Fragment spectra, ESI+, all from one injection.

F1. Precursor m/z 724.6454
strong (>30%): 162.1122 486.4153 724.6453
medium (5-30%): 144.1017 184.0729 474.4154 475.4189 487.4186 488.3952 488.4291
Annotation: Best ion formula, uncertain: C44H86NO6+. Confidence 0.82. Elutes at 1494 s.
Peak formulas, by exact mass: 144.1017 C7H14NO2+; 162.1122 C7H16NO3+; 184.0729 C12H10NO+; 474.4154 C27H56NO5+; 486.4153 C28H56NO5+; 488.3952 C27H54NO6+; 488.4291 C28H58NO5+; 724.6453 C44H86NO6+ precursor

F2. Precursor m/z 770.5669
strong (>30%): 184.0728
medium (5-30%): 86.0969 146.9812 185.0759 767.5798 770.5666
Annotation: Ion C43H81NO8P+, likely [M+H]+ of C43H80NO8P; structure open. A better scan would help confirm this. Confidence 0.76. Elutes at 1498 s.
Peak formulas, by exact mass: 86.0969 C5H12N+; 770.5666 C43H81NO8P+ precursor

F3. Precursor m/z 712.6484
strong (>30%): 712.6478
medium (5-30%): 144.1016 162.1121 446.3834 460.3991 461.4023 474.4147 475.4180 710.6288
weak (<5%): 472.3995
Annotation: Candidate ion formulas, none certain: C43H86NO6+, score 0.35. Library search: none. Elutes at 1498 s.

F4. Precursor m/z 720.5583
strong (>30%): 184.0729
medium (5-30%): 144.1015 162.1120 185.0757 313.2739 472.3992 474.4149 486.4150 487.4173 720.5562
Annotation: Ion C39H79NO8P+, likely [M+H]+ of C39H78NO8P; structure open. Confidence 0.76. Elutes at 1501 s.
Peak formulas, by exact mass: 144.1015 C7H14NO2+; 162.1120 C7H16NO3+; 313.2739 C19H37O3+; 472.3992 C27H54NO5+; 474.4149 C27H56NO5+; 486.4150 C28H56NO5+; 720.5562 C39H79NO8P+ precursor

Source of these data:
Species: Corallistidae (sponge)
Sample metadata: method: C18 reversed phase, positive ESI, Bruker ImpactII Qq-TOF; setting: Solomon Islands; extract: dichloromethane-methanol (1:1); material: frozen sponge tissue
Dataset: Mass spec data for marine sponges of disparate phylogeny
Keywords: Marine sponge, Natural products
Repository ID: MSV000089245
